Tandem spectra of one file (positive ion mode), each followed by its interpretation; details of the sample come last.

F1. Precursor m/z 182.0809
- 164.0706 | 100 = C9H10NO2+ loss of H2O
- 136.0757 | 91 = C8H10NO+ loss of CH2O2
- 113.9636 | 25
- 176.9806 | 13
- 131.9741 | 11
- 159.9692 | 6
- 141.9585 | 5
- 165.0740 | 4
Annotation: Likely formula C9H11NO3 ([M+H]+, ion C9H12NO3+). Retention 1.1 min.

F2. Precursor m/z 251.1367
- 251.1378 | 100 = C11H20N2NaO3+ precursor
- 87.0441 | 60 = C4H7O2+
- 89.0597 | 45
- 232.9282 | 34
- 138.0526 | 33 = C5H9NNaO2+
- 154.0838 | 29 = C6H13NNaO2+ loss of C5H7NO
- 86.0964 | 27 = C5H12N+
- 131.0705 | 26 = C6H11O3+
- 84.9597 | 24
- 56.9652 | 22
- 59.0495 | 20 = C3H7O+
- 161.0484 | 19
- 70.0654 | 16 = C4H8N+
- 72.0809 | 15 = C4H10N+
- 121.0762 | 15 = C7H9N2+
- 101.0596 | 14 = C5H9O2+
- 152.0705 | 14 = C8H10NO2+ loss of C3H10NNaO
- 120.0806 | 13 = C8H10N+
Annotation: Likely formula C11H20N2O3 ([M+Na]+, ion C11H20N2NaO3+). This scan alone may not settle the call. Retention 1.1 min.

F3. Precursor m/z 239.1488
- 89.0597 | 100 = C4H9O2+ (piece *CCOCCO)
- 133.0859 | 35
- 117.0546 | 8 = C5H9O3+
- 222.1101 | 7
- 84.9597 | 6
- 192.1018 | 5
- 230.0341 | 5
- 195.1231 | 4 = C8H19O5+ loss of C2H4O
- 140.0706 | 4
Annotation: [M+H]+ of C10H22O6, probably pentaethylene glycol, OCCOCCOCCOCCOCCO. Likely class: Organooxygen compounds. Retention 1.0 min.
Possible structures for C10H22O6 [M+H]+ (probability): pentaethylene glycol, OCCOCCOCCOCCOCCO, p=0.82 | not listed, p=0.18

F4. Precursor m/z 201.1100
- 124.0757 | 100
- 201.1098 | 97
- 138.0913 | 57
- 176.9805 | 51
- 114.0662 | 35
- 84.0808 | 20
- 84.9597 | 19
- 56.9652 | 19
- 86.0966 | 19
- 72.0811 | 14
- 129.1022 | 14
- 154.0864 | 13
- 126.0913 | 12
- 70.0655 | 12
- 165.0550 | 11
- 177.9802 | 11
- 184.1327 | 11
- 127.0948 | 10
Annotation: Ion formula probably C13H14NO+. What was isolated is the M+1 isotope of that ion. Retention 1.1 min.

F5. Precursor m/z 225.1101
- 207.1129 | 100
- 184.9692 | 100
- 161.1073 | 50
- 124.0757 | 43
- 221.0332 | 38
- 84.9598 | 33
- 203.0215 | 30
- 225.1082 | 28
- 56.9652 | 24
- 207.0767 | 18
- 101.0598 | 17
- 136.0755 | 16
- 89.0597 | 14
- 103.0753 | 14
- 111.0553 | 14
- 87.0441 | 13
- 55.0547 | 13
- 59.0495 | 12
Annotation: Fragments with one fitting formula: 161.1073 C10H13N2+, 103.0753 C5H11O2+, 101.0598 C5H9O2+, 89.0597 C4H9O2+, 87.0441 C4H7O2+, 59.0495 C3H7O+, 55.0547 C4H7+. Retention 1.1 min.

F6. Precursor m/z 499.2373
- 143.0702 | 100 = C7H11O3+
- 85.0285 | 43 = C4H5O2+
- 101.0597 | 35 = C5H9O2+
- 59.0495 | 30 = C3H7O+
- 185.0809 | 27 = C9H13O4+
- 97.0283 | 25 = C5H5O2+
- 113.0597 | 19 = C6H9O2+
- 161.0809 | 18 = C7H13O4+
- 87.0442 | 13 = C4H7O2+
- 335.0998 | 13
- 167.0706 | 8 = C9H11O3+
- 57.0340 | 8 = C3H5O+
- 127.0389 | 8 = C6H7O3+
- 117.0911 | 6 = C6H13O2+
- 447.3473 | 6
- 111.0433 | 5 = C6H7O2+
- 155.0694 | 4 = C8H11O3+
Annotation: Likely formula C21H38O13 ([M+H]+, ion C21H39O13+). Retention 1.1 min.

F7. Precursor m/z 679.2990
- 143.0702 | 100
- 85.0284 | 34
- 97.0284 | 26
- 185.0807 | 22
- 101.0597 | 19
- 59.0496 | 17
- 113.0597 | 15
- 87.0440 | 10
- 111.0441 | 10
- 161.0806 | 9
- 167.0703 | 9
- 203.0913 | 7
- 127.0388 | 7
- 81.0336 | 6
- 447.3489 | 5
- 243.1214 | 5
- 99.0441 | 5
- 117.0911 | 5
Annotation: Fragments with one fitting formula: 143.0702 C7H11O3+, 113.0597 C6H9O2+, 111.0441 C6H7O2+, 101.0597 C5H9O2+, 97.0284 C5H5O2+, 87.0440 C4H7O2+, 85.0284 C4H5O2+, 81.0336 C5H5O+, 59.0496 C3H7O+. Tentative formulas, best first: C27H51O19+ (score 0.27, explains 97%). Retention 1.2 min.

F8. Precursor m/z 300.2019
- 89.0597 | 100 = C4H9O2+
- 133.0858 | 54
- 283.1746 | 36 = C12H27O7+ loss of NH3
- 177.1122 | 16
- 70.0654 | 16
- 229.1545 | 9
- 103.0389 | 9 = C4H7O3+
- 87.0441 | 9 = C4H7O2+
- 141.1021 | 6
- 116.0707 | 5
- 86.0965 | 5
- 169.0971 | 4
- 158.1176 | 4 = C8H16NO2+
- 84.0809 | 4
Annotation: Likely Hexaethylene glycol, OCCOCCOCCOCCOCCOCCO or a close isomer (C12H26O7, [M+NH4]+). Likely class: Organooxygen compounds. Retention 1.1 min.
Possible structures for C12H26O7 [M+NH4]+ (probability): Hexaethylene glycol, OCCOCCOCCOCCOCCOCCO, p=0.47 | not listed, p=0.53

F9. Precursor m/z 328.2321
- 103.0389 | 100 = C4H7O3+
- 89.0597 | 35 = C4H9O2+
- 133.0858 | 21
- 103.0753 | 18 = C5H11O2+
- 265.1278 | 18
- 283.1745 | 16 = C12H27O7+ loss of C2H7N
- 87.0441 | 14 = C4H7O2+
- 147.0651 | 8 = C6H11O4+
- 59.0495 | 8 = C3H7O+
- 163.0965 | 7 = C7H15O4+
- 177.1120 | 7 = C8H17O4+
- 191.0914 | 7
- 235.1176 | 5
- 119.0702 | 4 = C5H11O3+
Annotation: Likely formula C14H30O7 ([M+NH4]+, ion C14H34NO7+). Likely class: Organooxygen compounds. Retention 1.1 min.

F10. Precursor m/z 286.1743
- 127.0865 | 100 = C6H11N2O+
- 70.0654 | 78 = C4H8N+
- 155.0815 | 55 = C7H11N2O2+
- 87.0441 | 55 = C4H7O2+
- 201.0545 | 29
- 86.0965 | 20 = C5H12N+
- 244.9357 | 20
- 144.1018 | 19 = C7H14NO2+
- 116.0706 | 18 = C5H10NO2+
- 229.1547 | 17 = C11H21N2O3+ loss of C2H3NO
- 173.0920 | 14 = C7H13N2O3+
- 89.0597 | 13 = C4H9O2+
- 169.1335 | 12 = C9H17N2O+
- 286.1757 | 12 = C13H24N3O4+ precursor
- 131.0700 | 11 = C6H11O3+
- 239.0258 | 11
- 176.1071 | 10 = C11H14NO+
- 84.0808 | 9 = C5H10N+
Annotation: Likely formula C13H23N3O4 ([M+H]+, ion C13H24N3O4+). Retention 1.0 min.

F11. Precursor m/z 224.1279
- 117.0546 | 100 = C5H9O3+
- 224.1272 | 79 = C12H18NO3+ precursor
- 59.0496 | 44 = C3H7O+
- 124.0757 | 41 = C7H10NO+
- 120.0807 | 36 = C8H10N+
- 84.9598 | 20
- 166.0861 | 20 = C9H12NO2+ loss of C3H6O
- 87.0442 | 20 = C4H7O2+
- 89.0597 | 17
- 56.9653 | 16
- 101.0597 | 14 = C5H9O2+
- 176.9805 | 14
- 84.0808 | 14 = C5H10N+
- 155.9747 | 13
- 55.0547 | 11 = C4H7+
- 120.0444 | 11 = C7H6NO+
- 121.0849 | 11
- 133.0858 | 10
Annotation: Ion formula probably C12H18NO3+. Retention 1.1 min.

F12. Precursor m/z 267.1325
- 74.0602 | 100 = C3H8NO+
- 120.0807 | 90 = C8H10N+
- 103.0389 | 87 = C4H7O3+
- 166.0862 | 67 = C9H12NO2+
- 267.1334 | 40 = C13H19N2O4+ precursor
- 113.9636 | 39
- 103.0753 | 24 = C5H11O2+
- 101.0597 | 23 = C5H9O2+
- 131.9742 | 20
- 87.0440 | 20 = C4H7O2+
- 244.9356 | 19
- 176.1070 | 18 = C11H14NO+ loss of C2H5NO3
- 192.1016 | 16 = C11H14NO2+ loss of C2H5NO2
- 59.0495 | 15 = C3H7O+
- 204.1008 | 15 = C12H14NO2+ loss of CH5NO2
- 55.0546 | 14 = C4H7+
- 152.0705 | 14 = C8H10NO2+
- 202.1226 | 12
Annotation: Tentatively H-Thr-Phe-OH, CC(O)C(N)C(=O)NC(Cc1ccccc1)C(=O)O or a related isomer (C13H18N2O4, [M+H]+). Likely class: Carboxylic acids and derivatives. Retention 1.0 min.
Possible structures for C13H18N2O4 [M+H]+ (probability): H-Thr-Phe-OH, CC(O)C(N)C(=O)NC(Cc1ccccc1)C(=O)O, p=0.57 | not listed, p=0.43

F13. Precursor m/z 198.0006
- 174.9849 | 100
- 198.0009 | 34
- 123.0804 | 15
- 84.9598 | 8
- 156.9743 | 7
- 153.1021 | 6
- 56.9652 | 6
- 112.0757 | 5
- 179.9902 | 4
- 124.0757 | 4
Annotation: Reads as calcium adduct ion (CaC5H8N3OS+). Retention 1.1 min.

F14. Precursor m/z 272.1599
- 86.0965 | 100 = C5H12N+
- 113.0709 | 93 = C5H9N2O+
- 84.9598 | 71
- 141.0658 | 63 = C6H9N2O2+
- 192.9107 | 58
- 215.0892 | 46 = C8H13N3O4+•
- 70.0653 | 43 = C4H8N+
- 116.0705 | 41 = C5H10NO2+
- 248.9005 | 38
- 169.1334 | 36 = C9H17N2O+
- 72.0810 | 33 = C4H10N+
- 84.0809 | 32 = C5H10N+
- 87.0441 | 32 = C4H7O2+
- 272.1581 | 31 = C12H22N3O4+ precursor
- 220.9059 | 28
- 124.0758 | 28 = C7H10NO+
- 210.9214 | 27
- 215.1391 | 25 = C10H19N2O3+ loss of C2H3NO
Annotation: Likely formula C12H21N3O4 ([M+H]+, ion C12H22N3O4+). This scan alone may not settle the call. Retention 1.1 min.

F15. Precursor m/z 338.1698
- 136.0758 | 100 = C8H10NO+
- 129.1021 | 82 = C6H13N2O+
- 193.0970 | 78 = C10H13N2O2+
- 120.0807 | 77 = C8H10N+
- 183.0760 | 67 = C8H11N2O3+
- 72.0810 | 61 = C4H10N+
- 143.0703 | 59 = C7H11O3+
- 338.1703 | 58 = C16H24N3O5+ precursor
- 182.0810 | 49 = C9H12NO3+
- 59.0495 | 38 = C3H7O+
- 85.0285 | 36 = C4H5O2+
- 165.0656 | 31 = C8H9N2O2+
- 113.0596 | 28 = C6H9O2+
- 101.0598 | 27 = C5H9O2+
- 84.0810 | 26 = C5H10N+
- 237.0618 | 25
- 97.0286 | 24 = C5H5O2+
- 87.0439 | 24 = C4H7O2+
Annotation: Likely formula C16H23N3O5 ([M+H]+, ion C16H24N3O5+). This scan alone may not settle the call. Retention 1.1 min.

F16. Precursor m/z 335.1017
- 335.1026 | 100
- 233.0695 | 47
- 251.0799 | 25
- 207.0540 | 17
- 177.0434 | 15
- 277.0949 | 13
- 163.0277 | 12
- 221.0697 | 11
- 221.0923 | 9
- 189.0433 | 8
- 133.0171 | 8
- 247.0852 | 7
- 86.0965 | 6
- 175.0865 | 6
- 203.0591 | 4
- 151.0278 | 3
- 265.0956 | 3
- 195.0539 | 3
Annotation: Likely metal adduct ion. Retention 1.0 min.

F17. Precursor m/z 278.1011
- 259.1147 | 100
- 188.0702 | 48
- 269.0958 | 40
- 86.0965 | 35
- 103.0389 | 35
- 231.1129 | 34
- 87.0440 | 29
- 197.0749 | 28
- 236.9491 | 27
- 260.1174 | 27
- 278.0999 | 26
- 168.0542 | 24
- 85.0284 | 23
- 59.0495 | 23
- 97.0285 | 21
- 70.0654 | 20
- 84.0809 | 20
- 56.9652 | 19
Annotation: Fragments with one fitting formula: 103.0389 C4H7O3+, 97.0285 C5H5O2+, 87.0440 C4H7O2+, 86.0965 C5H12N+, 85.0284 C4H5O2+, 84.0809 C5H10N+, 70.0654 C4H8N+, 59.0495 C3H7O+. Retention 1.0 min.

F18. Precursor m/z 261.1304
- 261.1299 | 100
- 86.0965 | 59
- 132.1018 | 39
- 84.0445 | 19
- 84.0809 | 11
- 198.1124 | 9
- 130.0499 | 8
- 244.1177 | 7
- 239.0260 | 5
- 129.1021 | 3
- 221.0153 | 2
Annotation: Fragments with one fitting formula: 132.1018 C6H14NO2+, 86.0965 C5H12N+, 84.0809 C5H10N+, 84.0445 C4H6NO+. Retention 1.1 min.

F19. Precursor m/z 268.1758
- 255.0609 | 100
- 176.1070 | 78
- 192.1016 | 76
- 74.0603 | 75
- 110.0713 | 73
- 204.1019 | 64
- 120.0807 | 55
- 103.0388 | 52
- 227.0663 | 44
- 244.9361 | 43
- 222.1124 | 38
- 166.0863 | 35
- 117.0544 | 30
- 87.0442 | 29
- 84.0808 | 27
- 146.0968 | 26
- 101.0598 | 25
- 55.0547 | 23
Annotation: Fragments with one fitting formula: 110.0713 C5H8N3+, 74.0603 C3H8NO+, 55.0547 C4H7+. Retention 1.0 min.

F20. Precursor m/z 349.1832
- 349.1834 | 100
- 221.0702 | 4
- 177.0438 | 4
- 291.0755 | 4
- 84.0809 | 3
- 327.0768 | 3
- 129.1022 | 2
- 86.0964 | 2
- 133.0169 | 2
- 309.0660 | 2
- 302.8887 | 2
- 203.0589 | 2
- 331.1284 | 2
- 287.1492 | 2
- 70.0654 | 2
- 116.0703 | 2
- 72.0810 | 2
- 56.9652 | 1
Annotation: Fragments with one fitting formula: 129.1022 C6H13N2O+, 116.0703 C5H10NO2+, 86.0964 C5H12N+, 84.0809 C5H10N+, 72.0810 C4H10N+, 70.0654 C4H8N+. Retention 1.1 min.

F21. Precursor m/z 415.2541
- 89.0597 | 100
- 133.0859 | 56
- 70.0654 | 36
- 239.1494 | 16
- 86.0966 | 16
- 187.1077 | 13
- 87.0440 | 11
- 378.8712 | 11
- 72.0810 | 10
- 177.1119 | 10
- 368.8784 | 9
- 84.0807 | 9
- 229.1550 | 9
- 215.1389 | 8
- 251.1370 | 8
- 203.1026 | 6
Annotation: Fragments with one fitting formula: 89.0597 C4H9O2+, 87.0440 C4H7O2+, 86.0966 C5H12N+, 84.0807 C5H10N+, 72.0810 C4H10N+, 70.0654 C4H8N+. Tentative formulas, best first: C19H35N4O6+ (score 0.13, explains 91%). Retention 1.0 min.

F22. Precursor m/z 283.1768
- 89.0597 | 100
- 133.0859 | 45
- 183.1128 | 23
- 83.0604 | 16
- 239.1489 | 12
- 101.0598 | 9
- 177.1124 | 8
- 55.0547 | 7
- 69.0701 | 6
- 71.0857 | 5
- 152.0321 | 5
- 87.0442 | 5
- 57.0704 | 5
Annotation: Fragments with one fitting formula: 89.0597 C4H9O2+, 83.0604 C4H7N2+, 71.0857 C5H11+, 69.0701 C5H9+, 55.0547 C4H7+. Retention 1.0 min.

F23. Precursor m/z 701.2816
- 701.2843 | 100 = C40H42N2NaO8+ precursor
- 301.1253 | 19 = C12H22NaO7+
- 521.2173 | 19
- 423.1466 | 15 = C28H20N2NaO+
- 341.1199 | 5 = C14H22NaO8+
- 85.0286 | 4 = C4H5O2+
- 175.0340 | 4 = C5H7N2O5+
- 143.0702 | 3 = C7H11O3+
- 65.0481 | 2
Annotation: Ion formula probably C40H42N2NaO8+. Retention 1.1 min.

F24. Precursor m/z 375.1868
- 84.0809 | 100 = C5H10N+
- 129.1021 | 94 = C6H13N2O+
- 86.0965 | 82 = C5H12N+
- 70.0654 | 40 = C4H8N+
- 72.0810 | 38 = C4H10N+
- 132.1017 | 35 = C6H14NO2+
- 102.0548 | 29 = C4H8NO2+
- 213.1233 | 28 = C10H17N2O3+
- 244.0930 | 24 = C9H14N3O5+
- 240.1334 | 23 = C11H18N3O3+
- 181.0610 | 23 = C8H9N2O3+
- 216.0984 | 22 = C8H14N3O4+
- 84.0444 | 22 = C4H6NO+
- 226.0820 | 20 = C9H12N3O4+
- 199.0711 | 20 = C8H11N2O4+
- 87.0552 | 16 = C3H7N2O+
- 116.0706 | 15 = C5H10NO2+
- 217.0824 | 14 = C8H13N2O5+
Annotation: Likely formula C15H26N4O7 ([M+H]+, ion C15H27N4O7+). Retention 1.0 min.
Possible structures for C15H26N4O7 [M+H]+ (probability): Glu-Asn-Ile, CCC(C)C(NC(=O)C(CC(N)=O)NC(=O)C(N)CCC(=O)O)C(=O)O, p=0.15 | not listed, p=0.85

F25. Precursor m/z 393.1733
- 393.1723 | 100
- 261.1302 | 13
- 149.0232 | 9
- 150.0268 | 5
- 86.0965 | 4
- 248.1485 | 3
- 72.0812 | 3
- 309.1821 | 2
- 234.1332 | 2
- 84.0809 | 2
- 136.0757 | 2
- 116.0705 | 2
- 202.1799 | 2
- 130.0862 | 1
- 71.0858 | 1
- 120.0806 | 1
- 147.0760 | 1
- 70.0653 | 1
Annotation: Fragments with one fitting formula: 147.0760 C5H11N2O3+, 136.0757 C8H10NO+, 130.0862 C6H12NO2+, 120.0806 C8H10N+, 116.0705 C5H10NO2+, 86.0965 C5H12N+, 84.0809 C5H10N+, 72.0812 C4H10N+, 71.0858 C5H11+, 70.0653 C4H8N+. Retention 1.0 min.

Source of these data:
Species: Homo sapiens
Instrument: Q Exactive
Study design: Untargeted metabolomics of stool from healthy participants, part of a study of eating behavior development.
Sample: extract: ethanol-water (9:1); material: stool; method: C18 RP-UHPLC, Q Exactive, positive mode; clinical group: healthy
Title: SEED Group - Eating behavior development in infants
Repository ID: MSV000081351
